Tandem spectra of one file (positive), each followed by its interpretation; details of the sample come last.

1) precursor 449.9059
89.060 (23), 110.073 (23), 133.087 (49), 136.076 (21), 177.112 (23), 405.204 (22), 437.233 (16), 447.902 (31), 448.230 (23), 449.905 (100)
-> Small ions: 89.060 C4H9O2+. It comes off at 4.3 min.

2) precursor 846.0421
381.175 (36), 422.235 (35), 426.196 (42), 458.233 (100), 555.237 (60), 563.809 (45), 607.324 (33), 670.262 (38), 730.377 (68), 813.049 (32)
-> No annotation. It comes off at 3.4 min.

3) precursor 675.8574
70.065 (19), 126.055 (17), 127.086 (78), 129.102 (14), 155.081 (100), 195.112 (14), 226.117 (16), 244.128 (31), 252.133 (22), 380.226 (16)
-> Small ions: 70.065 C4H8N+. It comes off at 2.7 min.

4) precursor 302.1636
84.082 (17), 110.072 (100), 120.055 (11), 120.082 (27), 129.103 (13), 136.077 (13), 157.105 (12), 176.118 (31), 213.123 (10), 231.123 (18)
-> Small ions: 120.082 C8H10N+, 120.055 C6H6N3+, 110.072 C5H8N3+, 84.082 C5H10N+. Formula candidates: C13H25N3O3P+ 0.12. It comes off at 0.8 min.

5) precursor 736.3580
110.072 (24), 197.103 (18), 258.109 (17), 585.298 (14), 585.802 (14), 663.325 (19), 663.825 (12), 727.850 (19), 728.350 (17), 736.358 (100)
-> Small ions: 110.072 C5H8N3+. It comes off at 2.3 min.

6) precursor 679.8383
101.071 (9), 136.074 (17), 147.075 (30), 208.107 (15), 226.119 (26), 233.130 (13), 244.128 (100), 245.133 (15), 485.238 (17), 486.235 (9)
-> Small ions: 101.071 C4H9N2O+. It comes off at 3.5 min.

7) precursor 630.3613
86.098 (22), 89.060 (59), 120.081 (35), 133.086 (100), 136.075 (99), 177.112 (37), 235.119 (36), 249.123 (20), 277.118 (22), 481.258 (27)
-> Small ions: 89.060 C4H9O2+. It comes off at 4.2 min.

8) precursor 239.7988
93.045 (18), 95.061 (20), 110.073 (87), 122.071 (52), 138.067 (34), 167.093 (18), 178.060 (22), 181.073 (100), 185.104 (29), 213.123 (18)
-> Not annotated. It comes off at 1.5 min.

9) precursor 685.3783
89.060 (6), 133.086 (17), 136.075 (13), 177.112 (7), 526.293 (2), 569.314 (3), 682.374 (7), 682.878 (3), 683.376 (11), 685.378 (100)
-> Small ions: 133.086 C6H13O3+, 89.060 C4H9O2+. It comes off at 4.3 min.

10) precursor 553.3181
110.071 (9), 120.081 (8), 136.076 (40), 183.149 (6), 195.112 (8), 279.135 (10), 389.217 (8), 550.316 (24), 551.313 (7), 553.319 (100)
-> Small ions: 136.076 C8H10NO+, 120.081 C8H10N+. It comes off at 3.9 min.

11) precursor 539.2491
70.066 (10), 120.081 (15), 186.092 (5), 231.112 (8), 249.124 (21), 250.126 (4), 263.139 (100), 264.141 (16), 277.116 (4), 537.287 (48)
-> C28H35N4O7+; most likely C28H34N4O7 as [M+H]+. No structure assigned. It comes off at 4.0 min.

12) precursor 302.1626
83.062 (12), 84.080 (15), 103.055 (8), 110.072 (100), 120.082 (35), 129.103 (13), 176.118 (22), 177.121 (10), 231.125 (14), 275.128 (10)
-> Small ions: 110.072 C5H8N3+, 103.055 C8H7+. It comes off at 2.2 min.

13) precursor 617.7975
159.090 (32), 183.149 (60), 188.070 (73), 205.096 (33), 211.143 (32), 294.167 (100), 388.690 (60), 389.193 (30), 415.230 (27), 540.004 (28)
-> Not annotated. It comes off at 3.4 min.

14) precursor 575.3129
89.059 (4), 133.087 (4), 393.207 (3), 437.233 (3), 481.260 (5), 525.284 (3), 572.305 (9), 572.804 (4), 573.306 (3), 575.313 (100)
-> Small ions: 133.087 C6H13O3+. It comes off at 4.1 min.

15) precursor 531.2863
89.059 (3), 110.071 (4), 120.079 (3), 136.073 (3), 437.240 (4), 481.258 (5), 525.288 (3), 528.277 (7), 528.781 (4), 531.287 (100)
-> Not annotated. It comes off at 4.0 min.

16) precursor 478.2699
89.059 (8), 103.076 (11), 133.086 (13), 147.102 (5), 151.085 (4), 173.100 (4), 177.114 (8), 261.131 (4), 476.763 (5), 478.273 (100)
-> Small ions: 147.102 C7H15O3+, 133.086 C6H13O3+, 103.076 C5H11O2+, 89.059 C4H9O2+. It comes off at 4.6 min.

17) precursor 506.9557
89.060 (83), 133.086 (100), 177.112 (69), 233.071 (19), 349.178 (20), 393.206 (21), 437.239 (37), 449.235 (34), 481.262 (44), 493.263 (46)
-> Small ions: 89.060 C4H9O2+. It comes off at 4.4 min.

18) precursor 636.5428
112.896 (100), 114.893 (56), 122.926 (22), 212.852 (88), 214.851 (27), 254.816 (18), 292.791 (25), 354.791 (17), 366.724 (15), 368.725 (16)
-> Reads as inorganic or metal-containing ion. Confidence 0.80. It comes off at 0.2 min.

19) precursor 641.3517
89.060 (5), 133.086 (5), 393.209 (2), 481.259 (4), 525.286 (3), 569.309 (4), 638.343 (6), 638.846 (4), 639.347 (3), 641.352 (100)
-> Small ions: 89.060 C4H9O2+. It comes off at 4.2 min.

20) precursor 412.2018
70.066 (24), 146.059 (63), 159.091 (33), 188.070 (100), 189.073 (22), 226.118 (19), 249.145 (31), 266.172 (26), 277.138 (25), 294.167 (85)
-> Not annotated. It comes off at 3.4 min.

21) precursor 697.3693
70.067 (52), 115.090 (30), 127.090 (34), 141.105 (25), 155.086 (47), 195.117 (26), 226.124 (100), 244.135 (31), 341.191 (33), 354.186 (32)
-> Small ions: 155.086 C12H11+. It comes off at 3.1 min.

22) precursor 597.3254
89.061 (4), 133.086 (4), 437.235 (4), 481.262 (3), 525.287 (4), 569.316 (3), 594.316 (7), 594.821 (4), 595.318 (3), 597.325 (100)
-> Best ion formula, uncertain: C30H46N4NaO7+. Another ion of the same compound would help confirm this. It comes off at 4.1 min.

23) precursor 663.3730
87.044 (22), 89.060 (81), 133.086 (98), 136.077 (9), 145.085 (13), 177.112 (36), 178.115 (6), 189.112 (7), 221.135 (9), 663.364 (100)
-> Small ions: 133.086 C6H13O3+, 89.060 C4H9O2+, 87.044 C4H7O2+. It comes off at 4.3 min.

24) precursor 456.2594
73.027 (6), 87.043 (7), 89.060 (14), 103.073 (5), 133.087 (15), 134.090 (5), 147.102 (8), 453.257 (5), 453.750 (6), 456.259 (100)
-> Small ions: 147.102 C7H15O3+, 89.060 C4H9O2+. It comes off at 4.6 min.

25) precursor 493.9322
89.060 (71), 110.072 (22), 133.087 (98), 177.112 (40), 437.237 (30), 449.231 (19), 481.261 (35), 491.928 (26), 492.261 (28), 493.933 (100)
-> Small ions: 133.087 C6H13O3+, 89.060 C4H9O2+. It comes off at 4.4 min.

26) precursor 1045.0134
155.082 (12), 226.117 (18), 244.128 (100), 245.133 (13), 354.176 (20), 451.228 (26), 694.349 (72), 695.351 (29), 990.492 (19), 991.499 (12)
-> Small ions: 155.082 C7H11N2O2+. It comes off at 2.9 min.

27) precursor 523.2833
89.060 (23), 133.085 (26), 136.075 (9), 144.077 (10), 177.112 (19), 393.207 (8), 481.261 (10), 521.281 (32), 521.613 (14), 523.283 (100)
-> Small ions: 144.077 C5H10N3O2+, 89.060 C4H9O2+. It comes off at 4.4 min.

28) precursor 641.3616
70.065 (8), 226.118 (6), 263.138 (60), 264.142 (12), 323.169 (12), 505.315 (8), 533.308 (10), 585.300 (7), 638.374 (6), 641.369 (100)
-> Losses from the precursor: C4H8 to 585.300. Small ions: 70.065 C4H8N+. It comes off at 4.1 min.

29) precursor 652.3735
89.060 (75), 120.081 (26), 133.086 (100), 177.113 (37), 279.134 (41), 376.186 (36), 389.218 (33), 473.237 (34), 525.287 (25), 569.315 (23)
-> Small ions: 89.060 C4H9O2+. It comes off at 4.2 min.

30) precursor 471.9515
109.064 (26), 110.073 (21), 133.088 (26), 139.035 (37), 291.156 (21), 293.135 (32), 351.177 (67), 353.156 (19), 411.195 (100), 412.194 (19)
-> No confident match or formula. It comes off at 4.4 min.

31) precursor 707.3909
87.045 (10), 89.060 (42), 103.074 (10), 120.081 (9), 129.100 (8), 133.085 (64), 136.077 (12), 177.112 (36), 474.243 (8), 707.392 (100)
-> Small ions: 120.081 C8H10N+, 89.060 C4H9O2+. It comes off at 4.3 min.

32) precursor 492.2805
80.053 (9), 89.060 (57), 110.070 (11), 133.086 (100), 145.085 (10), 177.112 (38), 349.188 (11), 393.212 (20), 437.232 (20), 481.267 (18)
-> Small ions: 133.086 C6H13O3+, 89.060 C4H9O2+. It comes off at 4.4 min.

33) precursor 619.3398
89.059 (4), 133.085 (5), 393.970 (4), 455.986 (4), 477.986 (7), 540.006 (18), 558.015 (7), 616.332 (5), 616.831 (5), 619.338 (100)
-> Unassigned. It comes off at 4.2 min.

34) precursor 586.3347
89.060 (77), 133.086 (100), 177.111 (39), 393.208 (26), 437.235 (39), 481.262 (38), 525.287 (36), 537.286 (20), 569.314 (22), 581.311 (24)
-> No confident match or formula. It comes off at 4.1 min.

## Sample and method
Organism: Homo sapiens
Mass spectrometer: maXis
Preparation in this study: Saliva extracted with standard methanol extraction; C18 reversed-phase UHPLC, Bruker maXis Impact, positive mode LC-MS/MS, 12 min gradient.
Sample: material: saliva; time: time point 6; extract: methanol
Title: SEED - Saliva Metabolomics
